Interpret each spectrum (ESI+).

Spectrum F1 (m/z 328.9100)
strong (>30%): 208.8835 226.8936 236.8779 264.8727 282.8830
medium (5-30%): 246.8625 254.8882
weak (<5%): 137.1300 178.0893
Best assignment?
Likely inorganic or metal-containing ion. Observed at 130 s.

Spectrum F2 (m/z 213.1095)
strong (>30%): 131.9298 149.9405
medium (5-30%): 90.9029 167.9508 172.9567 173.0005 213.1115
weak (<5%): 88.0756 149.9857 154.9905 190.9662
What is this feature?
Likely inorganic or metal-containing ion. Observed at 135 s.

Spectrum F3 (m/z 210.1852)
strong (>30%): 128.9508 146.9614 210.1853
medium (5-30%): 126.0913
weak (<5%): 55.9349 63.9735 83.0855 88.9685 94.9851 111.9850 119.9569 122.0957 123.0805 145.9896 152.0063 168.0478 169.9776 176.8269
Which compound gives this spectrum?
Likely inorganic or metal-containing ion. Observed at 136 s.

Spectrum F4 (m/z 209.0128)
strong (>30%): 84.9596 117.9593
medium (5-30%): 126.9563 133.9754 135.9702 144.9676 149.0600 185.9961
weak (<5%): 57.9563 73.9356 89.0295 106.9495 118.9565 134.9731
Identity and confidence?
Likely inorganic or metal-containing ion. Observed at 140 s.

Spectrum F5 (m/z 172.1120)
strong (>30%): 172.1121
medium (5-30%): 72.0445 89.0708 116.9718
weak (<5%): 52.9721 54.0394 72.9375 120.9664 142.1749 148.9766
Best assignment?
Unknown. Observed at 216 s.

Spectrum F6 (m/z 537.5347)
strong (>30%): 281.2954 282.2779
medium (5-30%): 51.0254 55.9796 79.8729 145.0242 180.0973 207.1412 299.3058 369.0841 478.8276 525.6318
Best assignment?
[M+H]+ of C34H68N2O2; a weak lead is N-[2-(hexadecanoylamino)ethyl]hexadecanamide, CCCCCCCCCCCCCCCC(=O)NCCNC(=O)CCCCCCCCCCCCCCC or something close to it. Likely class: Fatty Acyls. This scan alone may not settle the call. Observed at 272 s.
Peak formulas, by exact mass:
- 299.3058 = C18H39N2O+
- 282.2779 = C18H36NO+
- 281.2954 = C18H37N2+
Candidates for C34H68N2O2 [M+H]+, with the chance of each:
- N-[2-(hexadecanoylamino)ethyl]hexadecanamide, CCCCCCCCCCCCCCCC(=O)NCCNC(=O)CCCCCCCCCCCCCCC 0.68
- 2-hexyl-N-[2-(2-hexyldecanoylamino)ethyl]decanamide, CCCCCCCCC(CCCCCC)C(=O)NCCNC(=O)C(CCCCCC)CCCCCCCC 0.04
- none of these 0.28

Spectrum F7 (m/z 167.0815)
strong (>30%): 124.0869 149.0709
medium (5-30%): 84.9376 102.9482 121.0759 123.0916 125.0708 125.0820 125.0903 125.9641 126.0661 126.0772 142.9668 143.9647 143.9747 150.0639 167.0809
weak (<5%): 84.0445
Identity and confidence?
Tentative composition C8H11N2O2+. The call may need more than this one scan. Much of the strong signal is not assigned to this ion. Observed at 347 s.

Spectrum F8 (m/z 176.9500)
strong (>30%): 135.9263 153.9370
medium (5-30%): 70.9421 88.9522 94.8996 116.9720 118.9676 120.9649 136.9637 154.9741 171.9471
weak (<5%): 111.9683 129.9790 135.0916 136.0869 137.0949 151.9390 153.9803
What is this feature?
Likely inorganic or metal-containing ion. Observed at 358 s.

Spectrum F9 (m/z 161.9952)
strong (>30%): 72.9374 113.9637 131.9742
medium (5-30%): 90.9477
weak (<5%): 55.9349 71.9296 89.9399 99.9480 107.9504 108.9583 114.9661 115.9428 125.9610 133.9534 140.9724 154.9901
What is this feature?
Likely inorganic or metal-containing ion. Observed at 359 s.

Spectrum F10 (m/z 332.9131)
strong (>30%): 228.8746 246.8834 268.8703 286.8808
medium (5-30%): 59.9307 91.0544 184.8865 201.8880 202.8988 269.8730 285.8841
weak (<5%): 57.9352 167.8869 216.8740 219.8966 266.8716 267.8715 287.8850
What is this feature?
Likely inorganic or metal-containing ion. Observed at 361 s.

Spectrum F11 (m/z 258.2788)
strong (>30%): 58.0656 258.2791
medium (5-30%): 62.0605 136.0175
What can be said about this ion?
C16H36NO+; most likely C16H35NO as [M+H]+. No structure assigned. Observed at 640 s.
Peak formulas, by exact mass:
- 258.2791 = C16H36NO+ precursor
- 62.0605 = C2H8NO+ (loss of C14H28)
- 58.0656 = C3H8N+

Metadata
Acquired on: Q Exactive
Method: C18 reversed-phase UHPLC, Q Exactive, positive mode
Run type: blank
Study: SEED - Rat Cecum
Tags: SEED, CMI, rat, cecum
